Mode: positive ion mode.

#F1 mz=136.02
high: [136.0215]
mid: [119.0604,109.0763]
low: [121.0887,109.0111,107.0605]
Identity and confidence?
No confident match or formula. Retention 595 s.

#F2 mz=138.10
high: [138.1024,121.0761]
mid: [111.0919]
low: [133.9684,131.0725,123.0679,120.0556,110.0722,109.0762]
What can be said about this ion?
Unassigned. Retention 597 s.

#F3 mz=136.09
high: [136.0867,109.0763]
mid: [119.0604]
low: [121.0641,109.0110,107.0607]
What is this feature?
Not annotated. Retention 598 s.

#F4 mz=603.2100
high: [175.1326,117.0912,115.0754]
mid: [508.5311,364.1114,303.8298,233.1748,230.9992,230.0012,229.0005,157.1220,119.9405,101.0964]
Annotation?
Small ions: 157.1220 C9H17O2+, 117.0912 C6H13O2+, 115.0754 C6H11O2+, 101.0964 C6H13O+. Retention 600 s.

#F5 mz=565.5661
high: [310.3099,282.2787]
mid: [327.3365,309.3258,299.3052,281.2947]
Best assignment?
Unassigned. Retention 600 s.

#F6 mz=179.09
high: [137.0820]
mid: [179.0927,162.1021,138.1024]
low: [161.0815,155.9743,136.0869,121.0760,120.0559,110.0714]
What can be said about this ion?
Small ions: 137.0820 C6H9N4+. Retention 602 s.

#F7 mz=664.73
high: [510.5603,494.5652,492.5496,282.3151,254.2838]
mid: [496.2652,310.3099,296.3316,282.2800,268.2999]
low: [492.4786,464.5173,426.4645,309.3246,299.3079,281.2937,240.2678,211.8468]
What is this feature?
Not annotated. Retention 602 s.

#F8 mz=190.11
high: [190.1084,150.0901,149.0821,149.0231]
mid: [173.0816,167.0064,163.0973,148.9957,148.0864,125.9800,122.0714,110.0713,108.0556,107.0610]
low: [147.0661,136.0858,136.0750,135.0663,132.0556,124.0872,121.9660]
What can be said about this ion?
Small ions: 149.0821 C7H9N4+, 148.0864 C8H10N3+, 135.0663 C6H7N4+, 132.0556 C7H6N3+, 122.0714 C6H8N3+, 110.0713 C5H8N3+, 108.0556 C5H6N3+, 107.0610 C6H7N2+. Often a marker: 110.0713 (histidine immonium); isomers are possible. Retention 603 s.

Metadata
The study covers: Homo sapiens, Felis catus
Instrument: qExactive
Preparation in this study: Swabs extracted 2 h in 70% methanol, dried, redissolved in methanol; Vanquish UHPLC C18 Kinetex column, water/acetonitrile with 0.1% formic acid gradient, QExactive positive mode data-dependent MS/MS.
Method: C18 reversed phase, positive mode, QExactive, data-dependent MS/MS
Extract: 70% methanol swab extract
Title: Fermentation Festival Samples GNPS
Keywords: Fermentation
Repository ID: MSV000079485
